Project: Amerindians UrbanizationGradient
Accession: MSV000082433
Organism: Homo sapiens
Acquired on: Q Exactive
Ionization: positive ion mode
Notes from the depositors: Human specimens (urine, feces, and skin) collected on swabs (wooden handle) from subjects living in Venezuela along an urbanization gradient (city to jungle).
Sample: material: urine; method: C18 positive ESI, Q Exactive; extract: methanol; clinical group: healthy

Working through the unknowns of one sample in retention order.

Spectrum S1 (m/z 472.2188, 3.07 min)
	279.159 202 [C16H23O4+]
	261.148 146 [C16H21O3+]
	166.095 42
	165.091 999 [C10H13O2+]
	141.018 75 [C6H5O4+]
	127.075 36
Interpretation: [M+NH4]+ of C22H30O10; probably alpha-CEHC glucuronide, Cc1c(C)c2c(c(C)c1OC1OC(C(=O)O)C(O)C(O)C1O)CCC(C)(CCC(=O)O)O2 or a near isomer. Likely class: Organooxygen compounds. Estimated probability 0.86.
Structure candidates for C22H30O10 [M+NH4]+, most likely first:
alpha-CEHC glucuronide, Cc1c(C)c2c(c(C)c1OC1OC(C(=O)O)C(O)C(O)C1O)CCC(C)(CCC(=O)O)O2, p=0.36
none of these, p=0.64

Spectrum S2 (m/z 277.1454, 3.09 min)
	259.135 173
	195.138 485 [C12H19O2+]
	177.128 208 [C12H17O+]
	149.133 149 [C11H17+]
	139.076 173 [C8H11O2+]
	135.117 999 [C10H15+]
	125.060 230 [C7H9O2+]
	93.070 217 [C7H9+]
	81.070 146 [C6H9+]
	79.055 181 [C6H7+]
Interpretation: Tentative composition C16H21O4+. Estimated probability 0.79.

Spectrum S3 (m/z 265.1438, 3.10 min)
	247.133 86 [C15H19O3+]
	223.097 164 [C12H15O4+]
	205.086 70 [C12H13O3+]
	165.055 607 [C9H9O3+]
	152.079 44
	151.076 999 [C9H11O2+]
	136.076 52
	130.050 323
	91.054 63 [C7H7+]
	84.045 69
Interpretation: [M+H]+ of C15H20O4; best candidate, uncertain: Gamma-CEHC, Cc1c(O)cc2c(c1C)OC(C)(CCC(=O)O)CC2. Estimated probability 0.64.
Structure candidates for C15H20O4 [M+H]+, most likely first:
Gamma-CEHC, Cc1c(O)cc2c(c1C)OC(C)(CCC(=O)O)CC2, p=0.64
Cc1cc(O)c(C)c2c1OC(C)(CCC(=O)O)CC2, p=0.10
none of these, p=0.26

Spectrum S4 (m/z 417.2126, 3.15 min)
	223.170 999 [C14H23O2+]
	205.159 462 [C14H21O+]
	187.148 200 [C14H19+]
	139.112 440 [C9H15O+]
	121.101 218 [C9H13+]
	113.096 519 [C7H13O+]
	99.081 448 [C6H11O+]
	95.086 237 [C7H11+]
	85.101 331 [C6H13+]
	71.086 303 [C5H11+]
Interpretation: Likely formula C20H32O9 ([M+H]+, ion C20H33O9+). Estimated probability 0.79.

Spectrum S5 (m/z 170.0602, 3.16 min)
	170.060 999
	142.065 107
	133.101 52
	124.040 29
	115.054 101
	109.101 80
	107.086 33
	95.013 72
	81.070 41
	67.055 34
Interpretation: Composition C11H8NO+; not identified further. A better scan would help confirm this.

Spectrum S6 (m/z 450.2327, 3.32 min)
	239.164 395 [C14H23O3+]
	221.154 583 [C14H21O2+]
	203.143 249 [C14H19O+]
	175.148 238 [C13H19+]
	161.133 245 [C12H17+]
	139.076 999 [C8H11O2+]
	123.081 508 [C8H11O+]
	111.081 503 [C7H11O+]
	95.086 455 [C7H11+]
	93.070 240 [C7H9+]
Interpretation: Likely formula C20H32O10 ([M+NH4]+, ion C20H36NO10+). A better scan would help confirm this. Estimated probability 0.75.

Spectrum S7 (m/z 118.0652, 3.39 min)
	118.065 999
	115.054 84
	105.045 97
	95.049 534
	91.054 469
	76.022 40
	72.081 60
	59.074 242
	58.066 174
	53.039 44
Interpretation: Composition C8H8N+; not identified further.

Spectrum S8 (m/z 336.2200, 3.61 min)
	336.217 347 [precursor]
	183.065 48 [C9H11O4+]
	175.112 53 [C12H15O+]
	147.117 113 [C11H15+]
	133.101 196 [C10H13+]
	105.070 107 [C8H9+]
	91.054 69 [C7H7+]
	85.029 999 [C4H5O2+]
	81.070 75 [C6H9+]
	60.081 107 [C3H10N+]
Interpretation: Likely formula C19H29NO4 ([M+H]+, ion C19H30NO4+). Estimated probability 0.73.

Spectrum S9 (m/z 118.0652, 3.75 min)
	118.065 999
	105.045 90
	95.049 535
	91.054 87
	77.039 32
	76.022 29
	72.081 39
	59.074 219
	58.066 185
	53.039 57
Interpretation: Composition C8H8N+; not identified further.

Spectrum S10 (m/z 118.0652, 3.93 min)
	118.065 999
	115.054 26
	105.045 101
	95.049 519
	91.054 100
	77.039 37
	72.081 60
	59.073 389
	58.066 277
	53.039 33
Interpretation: Composition C8H8N+; not identified further.

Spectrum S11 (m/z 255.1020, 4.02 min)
	255.101 127 [precursor]
	237.149 695
	219.138 144
	209.153 126
	209.096 999 [C15H13O+]
	195.138 120
	191.143 117
	177.055 112 [C10H9O3+]
	105.034 681 [C7H5O+]
	95.086 98
Interpretation: [M+H]+ of C16H14O3; best candidate, uncertain: Ketoprofen, CC(C(=O)O)c1cccc(C(=O)c2ccccc2)c1. Likely class: Benzene and substituted derivatives. Estimated probability 0.69.
Structure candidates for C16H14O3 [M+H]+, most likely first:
Ketoprofen, CC(C(=O)O)c1cccc(C(=O)c2ccccc2)c1, p=0.69
none of these, p=0.31

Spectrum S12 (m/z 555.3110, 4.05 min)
	555.312 597 [precursor]
	343.264 999 [C23H35O2+]
	325.253 252 [C23H33O+]
	147.117 128 [C11H15+]
	130.050 512 [C5H8NO3+]
	122.027 145 [C3H8NO2S+]
	95.086 128 [C7H11+]
	85.029 680 [C4H5O2+]
	81.070 141 [C6H9+]
	60.081 150 [C3H10N+]
Interpretation: Tentative composition C28H47N2O7S+. Another ion of the same compound would help confirm this. Estimated probability 0.56.

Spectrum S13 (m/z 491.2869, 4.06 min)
	279.232 999 [C18H31O2+]
	147.117 137 [C11H15+]
	121.101 143 [C9H13+]
	113.096 133 [C7H13O+]
	109.101 218 [C8H13+]
	99.081 160 [C6H11O+]
	95.086 361 [C7H11+]
	81.070 349 [C6H9+]
	71.086 128 [C5H11+]
	67.055 189 [C5H7+]
Interpretation: Likely formula C24H42O10 ([M+H]+, ion C24H43O10+). Likely class: Fatty Acyls. Estimated probability 0.89.
Structure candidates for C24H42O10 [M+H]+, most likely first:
12-Hydroxy-13-O-glucuronoside-octadec-9Z-enoate, CCCCCC(O)C(CC=CCCCCCCCC(=O)O)OC1OC(C(=O)O)C(O)C(O)C1O, p=0.10
12-O-Glucuronoside-13-hydroxyoctadec-9Z-enoate, CCCCCC(OC1OC(C(=O)O)C(O)C(O)C1O)C(O)CC=CCCCCCCCC(=O)O, p=0.08
9-Hydroxy-10-O-glucuronoside-12Z-octadecenoate, CCCCCC=CCC(OC1OC(C(=O)O)C(O)C(O)C1O)C(O)CCCCCCCC(=O)O, p=0.07
10-Hydroxy-octadec-12Z-enoate-9-glucuronide, CCCCCC=CCC(O)C(CCCCCCCC(=O)O)OC1OC(C(=O)O)C(O)C(O)C1O, p=0.03
none of these, p=0.72

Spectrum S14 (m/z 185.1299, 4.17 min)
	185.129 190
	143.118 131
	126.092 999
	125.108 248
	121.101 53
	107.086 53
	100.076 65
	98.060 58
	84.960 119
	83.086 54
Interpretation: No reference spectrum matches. No formula scored well. Fragments with one fitting formula: 143.118 C7H15N2O+, 126.092 C7H12NO+, 125.108 C7H13N2+, 121.101 C9H13+, 107.086 C8H11+, 100.076 C5H10NO+, 98.060 C5H8NO+, 83.086 C6H11+.

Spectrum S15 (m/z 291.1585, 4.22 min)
	291.157 999 [precursor]
	273.185 241
	259.133 983
	241.123 353
	231.138 834 [C15H19O2+]
	217.123 434 [C14H17O2+]
	215.108 231
	203.107 246 [C13H15O2+]
	189.091 288 [C12H13O2+]
	165.091 253 [C10H13O2+]
Interpretation: Tentative composition C15H24NaO4+. Another ion of the same compound would help confirm this. Estimated probability 0.88.

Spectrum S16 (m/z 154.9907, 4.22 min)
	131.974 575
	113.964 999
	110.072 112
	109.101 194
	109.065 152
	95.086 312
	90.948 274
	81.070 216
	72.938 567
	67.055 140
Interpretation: Reads as iron adduct ion (FeC4H7N2O+). Estimated probability 0.95.

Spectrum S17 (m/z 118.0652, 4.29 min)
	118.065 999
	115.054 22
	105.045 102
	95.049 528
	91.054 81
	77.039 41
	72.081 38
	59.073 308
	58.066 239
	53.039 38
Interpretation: Composition C8H8N+; not identified further.

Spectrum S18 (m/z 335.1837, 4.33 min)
	335.183 999 [precursor]
	317.212 110
	299.200 173
	237.185 111 [C15H25O2+]
	205.159 255 [C14H21O+]
	163.148 79 [C12H19+]
	133.101 86 [C10H13+]
	121.101 77 [C9H13+]
	119.086 74 [C9H11+]
	95.086 96 [C7H11+]
Interpretation: Likely formula C17H28O5 ([M+Na]+, ion C17H28NaO5+). A better scan would help confirm this. Estimated probability 0.82.

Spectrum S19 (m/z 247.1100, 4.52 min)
	173.096 45
	145.101 50
	136.076 278 [C8H10NO+]
	130.050 60 [C5H8NO3+]
	129.066 691 [C5H9N2O2+]
	124.087 201
	102.055 55 [C4H8NO2+]
	91.054 999 [C7H7+]
	85.029 190 [C4H5O2+]
	84.045 460 [C4H6NO+]
Interpretation: Tentative composition C10H19N2O3S+. The call may need more than this one scan. Estimated probability 0.65.
Structure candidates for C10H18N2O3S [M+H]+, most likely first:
Methionylproline, CSCCC(N)C(=O)N1CCCC1C(=O)O, p=0.40
none of these, p=0.60

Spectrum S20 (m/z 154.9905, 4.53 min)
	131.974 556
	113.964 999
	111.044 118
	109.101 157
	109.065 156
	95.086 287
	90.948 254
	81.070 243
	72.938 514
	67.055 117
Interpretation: Reads as iron adduct ion (FeC4H7N2O+). Estimated probability 0.95.

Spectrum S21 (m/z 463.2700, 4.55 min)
	463.267 999 [precursor]
	355.263 59 [C24H35O2+]
	309.257 110 [C23H33+]
	295.151 392
	233.227 55 [C17H29+]
	145.102 88 [C11H13+]
	135.117 62 [C10H15+]
	109.101 64 [C8H13+]
	95.086 88 [C7H11+]
	81.070 88 [C6H9+]
Interpretation: Tentative composition C26H39O7+. Estimated probability 0.65.

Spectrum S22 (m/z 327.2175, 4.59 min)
	291.196 552 [C18H27O3+]
	273.185 738 [C18H25O2+]
	249.185 321 [C16H25O2+]
	245.190 298 [C17H25O+]
	231.175 354 [C16H23O+]
	133.101 286 [C10H13+]
	107.086 327 [C8H11+]
	98.984 999
	95.086 423 [C7H11+]
	81.070 338 [C6H9+]
Interpretation: Tentative composition C18H31O5+. A better scan would help confirm this. Estimated probability 0.86.

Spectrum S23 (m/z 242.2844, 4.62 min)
	242.285 999 [precursor]
	193.122 72
	147.117 80
	133.101 68
	95.086 102
	85.101 196 [C6H13+]
	81.070 87
	71.086 315 [C5H11+]
	69.070 74 [C5H9+]
	57.070 436 [C4H9+]
Interpretation: Composition C16H36N+; not identified further. Likely class: Organonitrogen compounds. A better scan would help confirm this. Estimated probability 0.97.

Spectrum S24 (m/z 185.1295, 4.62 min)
	185.129 189 [precursor]
	143.118 133 [C7H15N2O+]
	126.092 999 [C7H12NO+]
	125.107 256 [C7H13N2+]
	107.086 38
	100.076 63 [C5H10NO+]
	98.060 64 [C5H8NO+]
	84.960 118
	83.086 53 [C6H11+]
	69.070 64 [C5H9+]
Interpretation: Likely formula C9H16N2O2 ([M+H]+, ion C9H17N2O2+). Estimated probability 0.86.
Structure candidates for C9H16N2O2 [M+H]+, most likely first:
N-[3-(2-oxopyrrolidin-1-yl)propyl]acetamide, CC(=O)NCCCN1CCCC1=O, p=0.42
none of these, p=0.58

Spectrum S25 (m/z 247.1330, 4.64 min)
	247.133 340 [precursor]
	229.123 365 [C15H17O2+]
	205.123 98 [C13H17O2+]
	203.107 380 [C13H15O2+]
	151.076 999 [C9H11O2+]
	136.076 234
	129.066 556
	124.087 178
	91.054 775 [C7H7+]
	84.045 385
Interpretation: Tentatively Gamma-CEHC, Cc1c(O)cc2c(c1C)OC(C)(CCC(=O)O)CC2 or a related isomer (C15H20O4, [M+H-H2O]+). Estimated probability 0.51.
Structure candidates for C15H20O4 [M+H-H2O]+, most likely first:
Gamma-CEHC, Cc1c(O)cc2c(c1C)OC(C)(CCC(=O)O)CC2, p=0.24
Cc1cc(O)c(C)c2c1OC(C)(CCC(=O)O)CC2, p=0.12
Cc1cc2c(c(C)c1O)CCC(C)(CCC(=O)O)O2, p=0.09
none of these, p=0.55

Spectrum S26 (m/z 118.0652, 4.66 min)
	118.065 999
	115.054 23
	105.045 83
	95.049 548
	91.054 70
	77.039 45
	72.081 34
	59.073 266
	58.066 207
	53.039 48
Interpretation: Composition C8H8N+; not identified further.

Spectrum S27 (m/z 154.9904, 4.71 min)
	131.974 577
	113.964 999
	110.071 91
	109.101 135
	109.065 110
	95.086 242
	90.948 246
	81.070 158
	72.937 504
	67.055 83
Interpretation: Likely inorganic or metal-containing ion. Estimated probability 0.80.

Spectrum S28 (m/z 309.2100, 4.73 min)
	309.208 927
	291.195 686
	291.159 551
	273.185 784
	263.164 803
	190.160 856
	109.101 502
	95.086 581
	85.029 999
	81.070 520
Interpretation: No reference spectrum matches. No formula scored well. Fragments with one fitting formula: 109.101 C8H13+, 95.086 C7H11+, 85.029 C4H5O2+, 81.070 C6H9+.

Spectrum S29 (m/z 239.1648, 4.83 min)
	221.154 350 [C14H21O2+]
	193.102 534
	165.128 999 [C11H17O+]
	165.091 314 [C10H13O2+]
	161.133 256 [C12H17+]
	137.096 298 [C9H13O+]
	119.086 257 [C9H11+]
	109.101 287 [C8H13+]
	95.086 281 [C7H11+]
	81.070 260 [C6H9+]
Interpretation: Composition C14H23O3+; not identified further. A better scan would help confirm this. Estimated probability 0.95.

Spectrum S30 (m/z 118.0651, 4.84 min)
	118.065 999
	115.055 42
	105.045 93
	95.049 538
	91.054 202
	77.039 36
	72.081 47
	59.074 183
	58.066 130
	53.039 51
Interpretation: Composition C8H8N+; not identified further.

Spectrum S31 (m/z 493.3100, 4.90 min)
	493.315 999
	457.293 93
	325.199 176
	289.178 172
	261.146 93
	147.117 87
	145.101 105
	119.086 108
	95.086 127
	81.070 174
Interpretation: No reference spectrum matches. No formula scored well. Fragments with one fitting formula: 147.117 C11H15+, 145.101 C11H13+, 119.086 C9H11+, 95.086 C7H11+, 81.070 C6H9+.

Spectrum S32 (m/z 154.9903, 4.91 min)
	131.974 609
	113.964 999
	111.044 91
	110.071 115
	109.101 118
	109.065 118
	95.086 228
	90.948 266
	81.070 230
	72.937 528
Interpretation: Likely inorganic or metal-containing ion. Estimated probability 0.80.

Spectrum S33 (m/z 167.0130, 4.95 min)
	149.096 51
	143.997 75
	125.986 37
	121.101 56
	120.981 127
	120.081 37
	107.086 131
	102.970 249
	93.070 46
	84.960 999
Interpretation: Likely inorganic or metal-containing ion. Estimated probability 0.80.

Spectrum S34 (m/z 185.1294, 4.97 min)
	185.129 196 [precursor]
	143.118 129 [C7H15N2O+]
	126.092 999 [C7H12NO+]
	125.108 249 [C7H13N2+]
	117.980 45
	100.076 66 [C5H10NO+]
	98.060 58 [C5H8NO+]
	84.960 53
	83.086 40 [C6H11+]
Interpretation: Likely formula C9H16N2O2 ([M+H]+, ion C9H17N2O2+). Estimated probability 0.80.
Structure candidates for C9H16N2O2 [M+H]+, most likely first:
N-[3-(2-oxopyrrolidin-1-yl)propyl]acetamide, CC(=O)NCCCN1CCCC1=O, p=0.35
none of these, p=0.65
